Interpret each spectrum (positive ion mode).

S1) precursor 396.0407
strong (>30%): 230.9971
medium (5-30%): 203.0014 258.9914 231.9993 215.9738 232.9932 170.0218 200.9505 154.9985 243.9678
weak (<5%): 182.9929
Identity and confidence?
Tentative formulas, best first: C16H14NO9S+ 0.53; C11H19NNaO9S2+ 0.09. Assuming C16H14NO9S+: fragment formulas: 258.9914 C9H7O7S+, 232.9932 C7H5O9+, 230.9971 C8H7O6S+, 203.0014 C7H7O5S+. Eluted at 11.1 min.

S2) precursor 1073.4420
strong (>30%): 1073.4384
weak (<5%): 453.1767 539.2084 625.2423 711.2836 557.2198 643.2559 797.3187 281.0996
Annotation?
C48H74NaO25+; most likely C48H74O25 as [M+Na]+. No structure assigned. Confidence 0.90. Eluted at 12.0 min.
Chance of each structure for C48H74O25 [M+Na]+: CC(O)CC(=O)OC(C)CC(=O)OC(C)CC(=O)OC(C)CC(=O)OC(C)CC(=O)OC(C)CC(=O)OC(C)CC(=O)OC(C)CC(=O)OC(C)CC(=O)OC(C)CC(=O)OC(C)CC(=O)OC(C)CC(=O)O (in silico): 0.21; something else: 0.79
Peaks: m/z 1073.4384 C48H74NaO25+ (precursor); m/z 643.2559 C28H44NaO15+; m/z 281.0996 C12H18NaO6+

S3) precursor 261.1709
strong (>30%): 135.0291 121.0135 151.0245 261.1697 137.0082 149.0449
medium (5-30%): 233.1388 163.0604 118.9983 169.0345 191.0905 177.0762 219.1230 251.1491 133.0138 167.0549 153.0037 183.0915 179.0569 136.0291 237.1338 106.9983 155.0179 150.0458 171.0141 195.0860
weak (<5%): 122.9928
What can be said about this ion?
Neutral losses: C2H4 to 233.1388, C3H6 to 219.1230. Eluted at 12.1 min.

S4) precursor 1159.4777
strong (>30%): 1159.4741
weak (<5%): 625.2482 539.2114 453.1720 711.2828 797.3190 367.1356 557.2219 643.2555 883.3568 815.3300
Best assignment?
C52H80NaO27+; most likely C52H80O27 as [M+Na]+. No structure assigned. Confidence 0.82. Eluted at 12.4 min.
Chance of each structure for C52H80O27 [M+Na]+: CC(O)CC(=O)OC(C)CC(=O)OC(C)CC(=O)OC(C)CC(=O)OC(C)CC(=O)OC(C)CC(=O)OC(C)CC(=O)OC(C)CC(=O)OC(C)CC(=O)OC(C)CC(=O)OC(C)CC(=O)OC(C)CC(=O)OC(C)CC(=O)O (in silico): 0.17; something else: 0.83
Peaks: m/z 1159.4741 C52H80NaO27+ (precursor); m/z 643.2555 C28H44NaO15+

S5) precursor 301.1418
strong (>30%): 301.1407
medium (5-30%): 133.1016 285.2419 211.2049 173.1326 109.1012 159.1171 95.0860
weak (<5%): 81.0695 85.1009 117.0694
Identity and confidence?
Tentative composition C16H22NaO4+. This scan alone may not settle the call. Confidence 0.80. Eluted at 13.0 min.
Chance of each structure for C16H22O4 [M+Na]+: Dibutyl phthalate, CCCCOC(=O)c1ccccc1C(=O)OCCCC: 0.13; something else: 0.87
Peaks: m/z 301.1407 C16H22NaO4+ (precursor); m/z 173.1326 C13H17+ loss of C3H5NaO4; m/z 159.1171 C12H15+ loss of C4H7NaO4; m/z 133.1016 C10H13+ loss of C6H9NaO4; m/z 117.0694 C9H9+ loss of C7H13NaO4; m/z 109.1012 C8H13+ loss of C8H9NaO4; m/z 95.0860 C7H11+; m/z 85.1009 C6H13+; m/z 81.0695 C6H9+

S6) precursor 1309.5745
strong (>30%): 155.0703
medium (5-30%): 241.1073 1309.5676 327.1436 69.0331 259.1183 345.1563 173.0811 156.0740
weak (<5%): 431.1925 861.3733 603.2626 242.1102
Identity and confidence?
Tentative composition C60H93O31+. Confidence 0.62. Eluted at 13.1 min.
Chance of each structure for C60H92O31 [M+H]+: CC(O)CC(=O)OC(C)CC(=O)OC(C)CC(=O)OC(C)CC(=O)OC(C)CC(=O)OC(C)CC(=O)OC(C)CC(=O)OC(C)CC(=O)OC(C)CC(=O)OC(C)CC(=O)OC(C)CC(=O)OC(C)CC(=O)OC(C)CC(=O)OC(C)CC(=O)OC(C)CC(=O)O (in silico): 0.18; something else: 0.82
Peaks: m/z 1309.5676 C60H93O31+ (precursor); m/z 345.1563 C16H25O8+; m/z 327.1436 C16H23O7+; m/z 259.1183 C12H19O6+; m/z 241.1073 C12H17O5+; m/z 173.0811 C8H13O4+; m/z 155.0703 C8H11O3+; m/z 69.0331 C4H5O+

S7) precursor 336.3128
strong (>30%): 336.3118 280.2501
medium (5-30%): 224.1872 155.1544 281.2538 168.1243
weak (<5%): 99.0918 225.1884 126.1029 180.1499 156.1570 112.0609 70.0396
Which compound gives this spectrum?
[M+H]+ of C19H37N5; best candidate, uncertain: 2-N,2-N,4-N,4-N-tetrabutyl-1,3,5-triazine-2,4-diamine, CCCCN(CCCC)c1ncnc(N(CCCC)CCCC)n1. Confidence 0.60. Eluted at 13.4 min.
Chance of each structure for C19H37N5 [M+H]+: 2-N,2-N,4-N,4-N-tetrabutyl-1,3,5-triazine-2,4-diamine, CCCCN(CCCC)c1ncnc(N(CCCC)CCCC)n1: 0.60; CC(C)CN(CC(C)C)c1ncnc(N(CC(C)C)CC(C)C)n1 (in silico): 0.03; something else: 0.37
Peaks: m/z 336.3118 C19H38N5+ (precursor); m/z 280.2501 C15H30N5+ loss of C4H8; m/z 224.1872 C11H22N5+ loss of C8H16; m/z 180.1499 C10H18N3+ loss of C9H20N2; m/z 168.1243 C7H14N5+ loss of C12H24; m/z 155.1544 C9H19N2+ loss of C10H19N3; m/z 126.1029 C6H12N3+; m/z 99.0918 C5H11N2+

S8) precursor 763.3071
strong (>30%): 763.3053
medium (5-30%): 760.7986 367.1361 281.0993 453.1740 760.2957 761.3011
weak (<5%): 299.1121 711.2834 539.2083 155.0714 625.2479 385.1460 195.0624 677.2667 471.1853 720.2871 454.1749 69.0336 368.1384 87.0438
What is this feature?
Small ions: 155.0714 C8H11O3+, 87.0438 C4H7O2+. Eluted at 13.7 min.

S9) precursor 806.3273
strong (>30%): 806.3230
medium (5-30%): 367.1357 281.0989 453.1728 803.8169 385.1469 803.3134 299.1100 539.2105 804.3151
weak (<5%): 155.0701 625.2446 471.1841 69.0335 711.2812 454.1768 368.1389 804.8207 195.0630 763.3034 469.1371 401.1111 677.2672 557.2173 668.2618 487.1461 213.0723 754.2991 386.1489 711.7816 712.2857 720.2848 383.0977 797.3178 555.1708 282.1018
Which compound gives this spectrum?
Unassigned. Eluted at 14.0 min.

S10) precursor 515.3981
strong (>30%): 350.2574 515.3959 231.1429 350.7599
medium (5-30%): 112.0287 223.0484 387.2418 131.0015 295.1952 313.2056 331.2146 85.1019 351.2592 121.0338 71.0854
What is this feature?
Small ions: 85.1019 C6H13+, 71.0854 C5H11+. Eluted at 14.6 min.

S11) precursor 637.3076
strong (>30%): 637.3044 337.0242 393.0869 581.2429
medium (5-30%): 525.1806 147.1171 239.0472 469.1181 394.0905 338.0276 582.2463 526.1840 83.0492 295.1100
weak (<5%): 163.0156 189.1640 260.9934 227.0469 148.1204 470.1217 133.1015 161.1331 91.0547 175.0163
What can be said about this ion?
Tentative composition C33H51O8P2+. Confidence 0.58. Eluted at 15.7 min.
Peaks: m/z 637.3044 C33H51O8P2+ (precursor); m/z 581.2429 C29H43O8P2+ loss of C4H8; m/z 525.1806 C25H35O8P2+ loss of C8H16; m/z 469.1181 C21H27O8P2+ loss of C12H24; m/z 393.0869 C15H23O8P2+; m/z 337.0242 C11H15O8P2+; m/z 295.1100 C15H20O4P+; m/z 239.0472 C11H12O4P+; m/z 163.0156 C5H8O4P+; m/z 147.1171 C11H15+; m/z 83.0492 C5H7O+

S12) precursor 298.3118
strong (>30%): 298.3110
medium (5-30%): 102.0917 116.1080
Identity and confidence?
C19H40NO+; most likely C19H39NO as [M+H]+. No structure assigned. Confidence 0.94. Eluted at 16.8 min.
Peaks: m/z 298.3110 C19H40NO+ (precursor); m/z 116.1080 C6H14NO+ loss of C13H26; m/z 102.0917 C5H12NO+ loss of C14H28

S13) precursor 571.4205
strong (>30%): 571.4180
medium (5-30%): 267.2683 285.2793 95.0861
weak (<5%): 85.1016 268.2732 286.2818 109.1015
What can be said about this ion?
Small ions: 109.1015 C8H13+, 95.0861 C7H11+, 85.1016 C6H13+. Tentative formulas, best first: C32H59O8+ 0.22. Eluted at 17.2 min.

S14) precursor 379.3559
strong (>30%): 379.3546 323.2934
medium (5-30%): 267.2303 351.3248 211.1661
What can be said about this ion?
C21H43N6+; most likely C21H42N6 as [M+H]+. No structure assigned. Confidence 0.86. Eluted at 17.4 min.
Chance of each structure for C21H42N6 [M+H]+: CCCCN(CC)c1nc(N(CC)CC)nc(N(CCCC)CCCC)n1 (in silico): 0.17; CCCCN(CCCC)c1nc(N(CC)CC)nc(N(CCC)CCC)n1: 0.07; something else: 0.76
Peaks: m/z 379.3546 C21H43N6+ (precursor); m/z 351.3248 C19H39N6+ loss of C2H4; m/z 323.2934 C17H35N6+ loss of C4H8; m/z 267.2303 C13H27N6+ loss of C8H16; m/z 211.1661 C9H19N6+ loss of C12H24

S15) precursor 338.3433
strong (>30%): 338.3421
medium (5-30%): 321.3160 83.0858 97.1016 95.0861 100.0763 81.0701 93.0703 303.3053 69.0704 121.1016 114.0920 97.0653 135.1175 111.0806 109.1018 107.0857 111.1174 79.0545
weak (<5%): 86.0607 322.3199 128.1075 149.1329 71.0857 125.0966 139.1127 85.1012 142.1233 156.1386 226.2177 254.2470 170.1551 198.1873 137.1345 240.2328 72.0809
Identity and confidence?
C22H44NO+; most likely C22H43NO as [M+H]+. No structure assigned. Confidence 0.96. Eluted at 17.7 min.
Peaks: m/z 338.3421 C22H44NO+ (precursor); m/z 321.3160 C22H41O+ loss of NH3; m/z 303.3053 C22H39+ loss of H2O + NH3; m/z 254.2470 C16H32NO+ loss of C6H12; m/z 240.2328 C15H30NO+ loss of C7H14; m/z 226.2177 C14H28NO+ loss of C8H16; m/z 170.1551 C10H20NO+ loss of C12H24; m/z 156.1386 C9H18NO+ loss of C13H26; m/z 149.1329 C11H17+ loss of C11H27NO; m/z 142.1233 C8H16NO+ loss of C14H28; m/z 139.1127 C9H15O+ loss of C13H29N; m/z 135.1175 C10H15+; m/z 128.1075 C7H14NO+; m/z 125.0966 C8H13O+; m/z 121.1016 C9H13+; m/z 114.0920 C6H12NO+; m/z 111.1174 C8H15+; m/z 111.0806 C7H11O+; m/z 109.1018 C8H13+; m/z 107.0857 C8H11+; m/z 100.0763 C5H10NO+; m/z 97.1016 C7H13+; m/z 97.0653 C6H9O+; m/z 95.0861 C7H11+; m/z 93.0703 C7H9+; m/z 86.0607 C4H8NO+; m/z 85.1012 C6H13+; m/z 83.0858 C6H11+; m/z 81.0701 C6H9+; m/z 79.0545 C6H7+; m/z 72.0809 C4H10N+; m/z 71.0857 C5H11+; m/z 69.0704 C5H9+

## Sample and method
Organism: Burkholderia cenocepacia
MS platform: impact II
Strain: J2315
Genotype: wild type
Medium: synthetic CF sputum medium (SCFM2)
Method: positive mode, impact II
Project: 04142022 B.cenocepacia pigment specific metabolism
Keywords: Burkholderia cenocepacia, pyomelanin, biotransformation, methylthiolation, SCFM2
